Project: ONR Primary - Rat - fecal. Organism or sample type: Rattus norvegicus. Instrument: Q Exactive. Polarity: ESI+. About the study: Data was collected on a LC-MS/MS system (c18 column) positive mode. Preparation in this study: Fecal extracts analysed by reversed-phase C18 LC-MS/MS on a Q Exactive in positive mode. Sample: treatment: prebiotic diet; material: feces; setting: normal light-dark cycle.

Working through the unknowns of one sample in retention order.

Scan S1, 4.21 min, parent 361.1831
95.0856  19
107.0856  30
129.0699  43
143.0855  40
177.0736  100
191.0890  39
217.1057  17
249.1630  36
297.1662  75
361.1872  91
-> Tentative formulas, best first: C21H29O3S+ 0.81. If C21H29O3S+: fragments: 297.1662 C20H25S+, 249.1630 C19H21+, 217.1057 C14H17S+, 191.0890 C12H15S+, 177.0736 C11H13S+, 143.0855 C11H11+, 129.0699 C10H9+, 107.0856 C8H11+, 95.0856 C7H11+.

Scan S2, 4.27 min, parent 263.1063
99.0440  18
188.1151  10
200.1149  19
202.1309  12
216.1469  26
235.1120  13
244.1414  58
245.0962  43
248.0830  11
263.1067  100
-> Composition C18H15O2+; not identified further. This scan alone may not settle the call.

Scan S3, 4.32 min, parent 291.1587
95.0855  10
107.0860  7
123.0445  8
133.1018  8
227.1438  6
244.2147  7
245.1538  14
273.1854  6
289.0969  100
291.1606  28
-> Best ion formula, uncertain: C17H23O4+. This scan alone may not settle the call.

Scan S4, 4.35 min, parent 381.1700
81.0701  58 (C6H9+)
95.0854  43 (C7H11+)
107.0856  49 (C8H11+)
109.1013  73 (C8H13+)
121.1013  49 (C9H13+)
145.1014  65 (C11H13+)
147.1170  44 (C11H15+)
159.1169  27 (C12H15+)
253.1952  64
299.2008  100
-> Best ion formula, uncertain: C18H30NaO5S+. Another ion of the same compound would help confirm this.

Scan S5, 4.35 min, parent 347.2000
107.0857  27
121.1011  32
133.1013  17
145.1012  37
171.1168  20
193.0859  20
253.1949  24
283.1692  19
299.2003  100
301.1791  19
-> Tentative formulas, best first: C24H27O2+ 0.53. If C24H27O2+: peaks explained: 283.1692 C19H23O2+, 171.1168 C13H15+, 145.1012 C11H13+, 133.1013 C10H13+, 121.1011 C9H13+, 107.0857 C8H11+.

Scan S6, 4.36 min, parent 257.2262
121.1012  41 (C9H13+)
131.0856  17 (C10H11+)
135.1166  33 (C10H15+)
140.0684  48
147.1171  63 (C11H15+)
161.1327  40 (C12H17+ loss of C7H12)
173.1325  31 (C13H17+ loss of C6H12)
175.1482  17 (C13H19+ loss of C6H10)
211.1486  46
257.2265  100 (C19H29+ precursor)
-> Best ion formula, uncertain: C19H29+.

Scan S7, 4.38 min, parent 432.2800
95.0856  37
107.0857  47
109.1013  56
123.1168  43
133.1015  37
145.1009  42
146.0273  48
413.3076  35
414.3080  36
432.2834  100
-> Likely formula C24H40O5 ([M+Na]+, ion C24H40NaO5+). The selected precursor is its M+1 isotope peak.

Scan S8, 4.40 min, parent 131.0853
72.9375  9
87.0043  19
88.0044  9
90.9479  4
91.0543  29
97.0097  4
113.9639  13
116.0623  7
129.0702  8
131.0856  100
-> Best ion formula, uncertain: C10H11+.

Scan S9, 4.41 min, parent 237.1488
95.0857  10 (C7H11+)
135.0808  31 (C9H11O+)
159.1176  28 (C12H15+ loss of C2H6O3)
173.1334  14 (C13H17+ loss of CH2O2 + H2O)
177.1275  11 (C12H17O+ loss of C2H4O2)
181.0860  36 (C10H13O3+ loss of C4H8)
181.1018  100
191.1435  34 (C13H19O+ loss of CH2O2)
195.1176  34
219.1394  13
-> Composition C14H21O3+; not identified further.

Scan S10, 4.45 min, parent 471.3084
81.0700  11 (C6H9+)
95.0857  11 (C7H11+)
109.1011  12 (C8H13+)
123.1171  5 (C9H15+)
145.1009  3 (C11H13+)
149.0965  4 (C10H13O+)
159.1171  6 (C12H15+)
453.2948  4
458.4931  4
471.3095  100 (C29H43O5+ precursor)
-> Best ion formula, uncertain: C29H43O5+. This scan alone may not settle the call.

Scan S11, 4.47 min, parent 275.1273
81.0701  17 (C6H9+)
95.0856  49 (C7H11+)
107.0858  22 (C8H11+)
121.1013  34 (C9H13+)
133.0647  14 (C9H9O+)
133.1014  13 (C10H13+)
173.1329  15 (C13H17+)
229.1952  44
257.1910  13
275.1280  100 (C16H19O4+ precursor)
-> Best ion formula, uncertain: C16H19O4+.

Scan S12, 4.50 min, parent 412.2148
95.0853  17 (C7H11+)
109.1013  11 (C8H13+)
129.0699  68 (C10H9+)
143.0858  9 (C11H11+)
157.1012  9 (C12H13+)
159.1169  10 (C12H15+)
169.1013  100 (C13H13+)
181.1011  14 (C14H13+)
251.1795  45 (C19H23+)
377.1785  54 (C21H29O4S+ loss of H2O + NH3)
-> Likely formula C21H30O5S ([M+NH4]+, ion C21H34NO5S+).

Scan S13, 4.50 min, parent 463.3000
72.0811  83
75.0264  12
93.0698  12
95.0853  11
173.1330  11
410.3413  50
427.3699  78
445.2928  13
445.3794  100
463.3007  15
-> By mass alone: 173.1330 C13H17+, 95.0853 C7H11+, 93.0698 C7H9+, 72.0811 C4H10N+.

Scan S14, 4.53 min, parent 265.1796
81.0702  26 (C6H9+)
95.0857  19 (C7H11+)
97.0649  20 (C6H9O+)
107.0857  21 (C8H11+)
121.1015  26 (C9H13+)
145.1018  10 (C11H13+)
187.1474  17 (C14H19+ loss of C2H6O3)
211.1472  31
247.1702  10 (C16H23O2+ loss of H2O)
265.1797  100 (C16H25O3+ precursor)
-> Composition C16H25O3+; not identified further.

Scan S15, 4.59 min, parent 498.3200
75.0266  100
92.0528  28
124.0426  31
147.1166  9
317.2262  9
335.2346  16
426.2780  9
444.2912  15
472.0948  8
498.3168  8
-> By mass alone: 147.1166 C11H15+.

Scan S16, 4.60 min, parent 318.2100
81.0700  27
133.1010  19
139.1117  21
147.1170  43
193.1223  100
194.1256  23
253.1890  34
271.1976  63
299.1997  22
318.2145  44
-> Tentative formulas, best first: C16H32NO3S+ 0.60. The first would be C16H31NO3S as [M+H]+. If C16H32NO3S+: peaks explained: 147.1170 C11H15+, 139.1117 C9H15O+, 133.1010 C10H13+, 81.0700 C6H9+.

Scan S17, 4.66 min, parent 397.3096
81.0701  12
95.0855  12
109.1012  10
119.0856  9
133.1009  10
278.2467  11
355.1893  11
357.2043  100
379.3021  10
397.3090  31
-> Composition C27H41O2+; not identified further. This scan alone may not settle the call. Much of the strong signal is not assigned to this ion.

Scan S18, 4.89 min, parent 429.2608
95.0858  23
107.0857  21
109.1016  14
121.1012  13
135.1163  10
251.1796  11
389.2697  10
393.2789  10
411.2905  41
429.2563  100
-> By mass alone: 135.1163 C10H15+, 121.1012 C9H13+, 109.1016 C8H13+, 107.0857 C8H11+, 95.0858 C7H11+.

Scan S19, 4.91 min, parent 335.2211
107.0856  57 (C8H11+)
109.1012  53 (C8H13+)
135.1169  55 (C10H15+)
147.1169  59 (C11H15+)
149.1323  43 (C11H17+)
159.1171  38 (C12H15+)
281.2264  64
299.2367  100
317.2109  45 (C20H29O3+ loss of H2O)
317.2482  54
-> Best ion formula, uncertain: C20H31O4+.

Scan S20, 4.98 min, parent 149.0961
65.0390  2 (C5H5+ loss of C5H8O)
79.0543  6 (C6H7+ loss of C4H6O)
91.0543  4 (C7H7+ loss of C3H6O)
93.0700  18 (C7H9+ loss of C3H4O)
105.0699  9 (C8H9+ loss of C2H4O)
107.0855  4 (C8H11+ loss of C2H2O)
119.0854  2 (C9H11+ loss of CH2O)
121.0285  13
121.1012  18 (C9H13+ loss of CO)
149.0962  100 (C10H13O+ precursor)
-> Likely formula C10H12O ([M+H]+, ion C10H13O+).
Possible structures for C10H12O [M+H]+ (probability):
  Mesitaldehyde, Cc1cc(C)c(C=O)c(C)c1 (10%)
  Cuminaldehyde, CC(C)c1ccc(C=O)cc1 (3%)
  2,4,5-trimethylbenzaldehyde, Cc1cc(C)c(C=O)cc1C (3%)
  not listed (84%)

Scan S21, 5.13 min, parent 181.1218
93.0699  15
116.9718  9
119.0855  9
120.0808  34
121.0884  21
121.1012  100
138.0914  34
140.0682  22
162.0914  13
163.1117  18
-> Precursor loses H2O to 163.1117, C2H4O2 to 121.1012. By mass alone: 138.0914 C8H12NO+, 121.1012 C9H13+, 120.0808 C8H10N+, 119.0855 C9H11+, 93.0699 C7H9+. Possible markers: 120.0808 (phenylalanine immonium).

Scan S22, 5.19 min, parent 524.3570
83.9828  5
137.0958  5 (C9H13O+)
145.1011  17 (C11H13+)
147.1174  5 (C11H15+)
159.1164  8 (C12H15+)
343.1894  6
365.2007  6
453.2994  100 (C29H41O4+ loss of H9NO3)
454.3054  7
471.3134  23
-> Likely formula C29H46O7 ([M+NH4]+, ion C29H50NO7+). Class: Steroids and steroid derivatives.
Possible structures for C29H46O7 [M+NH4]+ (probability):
  CC(CCC(=O)OC1CCCOC1=O)C1CCC2C3C(O)CC4CC(O)CCC4(C)C3CC(O)C12C (in silico) (7%)
  COC(=O)CCC(C)C1CCC2C3C(O)CC4CC(O)C(C(C)=O)C(C(C)=O)C4(C)C3CC(O)C12C (4%)
  CC(CCC(=O)OC1CCOC(=O)C1)C1CCC2C3C(O)CC4CC(O)CCC4(C)C3CC(O)C12C (in silico) (3%)
  not listed (86%)

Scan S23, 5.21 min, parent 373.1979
95.0855  27 (C7H11+)
105.0699  28 (C8H9+)
133.1011  32 (C10H13+)
145.1012  28 (C11H13+)
147.1168  38 (C11H15+)
159.1169  59 (C12H15+)
161.1325  35 (C12H17+)
309.2571  26
337.2523  43
355.2632  100
-> Likely formula C20H30O5 ([M+Na]+, ion C20H30NaO5+).

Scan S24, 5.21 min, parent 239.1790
95.0857  3 (C7H11+)
119.0854  3 (C9H11+)
143.0857  8 (C11H11+ loss of C7H12)
157.1014  11 (C12H13+ loss of C6H10)
169.1011  12 (C13H13+ loss of C5H10)
183.1168  17 (C14H15+ loss of C4H8)
197.1319  10 (C15H17+ loss of C3H6)
224.1559  27 (C17H20+•)
225.1318  10
239.1796  100 (C18H23+ precursor)
-> Best ion formula, uncertain: C18H23+.

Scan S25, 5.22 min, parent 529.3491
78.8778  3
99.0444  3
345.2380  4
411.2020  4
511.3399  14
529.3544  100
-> Precursor loses H2O to 511.3399. Tentative formulas, best first: C27H49N2O8+ 0.52. The first would be C27H48N2O8 as [M+H]+. If C27H49N2O8+: assigned ions: 511.3399 C27H47N2O7+, 345.2380 C17H33N2O5+, 99.0444 C5H7O2+.

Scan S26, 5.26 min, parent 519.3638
132.8802  3
233.9664  3
501.3551  20 (C29H50NaO5+ loss of H2O)
519.3687  100 (C29H52NaO6+ precursor)
-> Best ion formula, uncertain: C29H52NaO6+. This scan alone may not settle the call.

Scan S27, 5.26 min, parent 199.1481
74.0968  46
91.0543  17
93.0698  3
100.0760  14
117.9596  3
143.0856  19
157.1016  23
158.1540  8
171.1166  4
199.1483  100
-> Best ion formula, uncertain: C15H19+.

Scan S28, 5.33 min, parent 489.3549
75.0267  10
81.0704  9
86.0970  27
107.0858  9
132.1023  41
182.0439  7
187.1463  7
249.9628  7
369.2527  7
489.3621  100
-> By mass alone: 132.1023 C6H14NO2+, 107.0858 C8H11+, 86.0970 C5H12N+, 81.0704 C6H9+. Possible markers: 86.0970 (leucine or isoleucine immonium).

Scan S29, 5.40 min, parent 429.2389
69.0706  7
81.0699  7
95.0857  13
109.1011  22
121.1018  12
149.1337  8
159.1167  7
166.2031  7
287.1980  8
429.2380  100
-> By mass alone: 159.1167 C12H15+, 121.1018 C9H13+, 109.1011 C8H13+, 95.0857 C7H11+, 81.0699 C6H9+, 69.0706 C5H9+. Tentative formulas, best first: C24H33N2O5+ 0.37.

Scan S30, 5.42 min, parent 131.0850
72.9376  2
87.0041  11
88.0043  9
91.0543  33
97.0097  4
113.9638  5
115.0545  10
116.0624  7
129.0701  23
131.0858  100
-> Composition C10H11+; not identified further.

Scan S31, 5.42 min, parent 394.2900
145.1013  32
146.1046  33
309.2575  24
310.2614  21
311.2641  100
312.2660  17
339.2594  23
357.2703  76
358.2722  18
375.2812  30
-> By mass alone: 145.1013 C11H13+.

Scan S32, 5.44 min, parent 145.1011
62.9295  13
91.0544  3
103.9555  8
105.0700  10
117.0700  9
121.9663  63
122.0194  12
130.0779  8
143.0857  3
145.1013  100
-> Composition C11H13+; not identified further. This scan alone may not settle the call.

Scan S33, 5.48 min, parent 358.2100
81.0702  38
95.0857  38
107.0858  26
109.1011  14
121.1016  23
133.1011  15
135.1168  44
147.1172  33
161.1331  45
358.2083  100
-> By mass alone: 161.1331 C12H17+, 147.1172 C11H15+, 135.1168 C10H15+, 133.1011 C10H13+, 121.1016 C9H13+, 109.1011 C8H13+, 107.0858 C8H11+, 95.0857 C7H11+, 81.0702 C6H9+.

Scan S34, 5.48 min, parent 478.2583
81.0698  3
120.0808  49 (C8H10N+)
131.0856  20 (C10H11+)
133.1011  20 (C10H13+)
166.0863  45 (C9H12NO2+)
239.1796  6 (C18H23+)
285.1848  100 (C19H25O2+)
286.1887  10
350.1714  3
432.2531  3
-> Likely formula C29H35NO5 ([M+H]+, ion C29H36NO5+).
